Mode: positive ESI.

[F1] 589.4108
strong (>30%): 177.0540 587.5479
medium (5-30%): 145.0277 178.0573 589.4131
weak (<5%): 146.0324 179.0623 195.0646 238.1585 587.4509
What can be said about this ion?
C35H57O7+; most likely C35H56O7 as [M+H]+. No structure assigned. (p = 0.72). Observed at 9.3 min.
Chance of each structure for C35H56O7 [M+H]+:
  COc1cc(C=CC(=O)OCC2COC(=O)CCCCCCCCCCCCCCCCCCCCCO2)ccc1O (0.40)
  none of these (0.60)
Peak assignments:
  145.0277: C9H5O2+
  177.0540: C10H9O3+
  195.0646: C10H11O4+
  589.4131: C35H57O7+ precursor

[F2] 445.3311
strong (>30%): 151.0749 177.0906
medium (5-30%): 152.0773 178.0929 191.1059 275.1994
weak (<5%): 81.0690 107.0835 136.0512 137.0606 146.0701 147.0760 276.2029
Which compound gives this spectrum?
[M+H]+ of C28H44O4; best candidate, uncertain: CCCCCC1CC(CCc2ccc(OC)c(OC)c2)OC(C=C(C)CCC=C(C)C)O1. (p = 0.66). Observed at 9.5 min.
Chance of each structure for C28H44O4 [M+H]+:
  CCCCCC1CC(CCc2ccc(OC)c(OC)c2)OC(C=C(C)CCC=C(C)C)O1 (0.66)
  none of these (0.34)
Peak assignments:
  151.0749: C9H11O2+
  177.0906: C11H13O2+
  191.1059: C12H15O2+
  275.1994: C18H27O2+ (C10H18O2 lost)

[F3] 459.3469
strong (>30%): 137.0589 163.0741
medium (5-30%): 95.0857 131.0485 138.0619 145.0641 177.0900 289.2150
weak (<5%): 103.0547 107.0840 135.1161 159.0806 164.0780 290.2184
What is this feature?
Ion formula probably C29H47O4+. (p = 0.73). Observed at 9.6 min.
Peak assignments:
  95.0857: C7H11+
  131.0485: C9H7O+
  135.1161: C10H15+
  145.0641: C10H9O+
  163.0741: C10H11O2+
  177.0900: C11H13O2+
  289.2150: C19H29O2+ (C10H18O2 lost)

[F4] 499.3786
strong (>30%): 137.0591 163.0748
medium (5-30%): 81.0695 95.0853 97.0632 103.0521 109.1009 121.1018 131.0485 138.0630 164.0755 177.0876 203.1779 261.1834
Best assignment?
Ion formula probably C32H51O4+. The call may need more than this one scan. (p = 0.54). Observed at 9.9 min.
Peak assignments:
  81.0695: C6H9+
  95.0853: C7H11+
  97.0632: C6H9O+
  109.1009: C8H13+
  121.1018: C9H13+
  131.0485: C9H7O+
  163.0748: C10H11O2+
  203.1779: C15H23+
  261.1834: C17H25O2+

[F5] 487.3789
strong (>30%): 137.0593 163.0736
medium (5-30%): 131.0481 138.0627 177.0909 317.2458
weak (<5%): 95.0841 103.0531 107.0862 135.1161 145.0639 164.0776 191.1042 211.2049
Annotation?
Ion formula probably C31H51O4+. (p = 0.58). Observed at 10.1 min.
Peak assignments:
  131.0481: C9H7O+
  163.0736: C10H11O2+
  177.0909: C11H13O2+
  317.2458: C21H33O2+ (C10H18O2 lost)

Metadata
Source given for the study: food metagenome
MS platform: maXis
Material: food and beverage
Extract: ethanol
Method: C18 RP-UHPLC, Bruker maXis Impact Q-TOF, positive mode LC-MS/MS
Dataset: Global Foodomics dataset 3500
Keywords: food
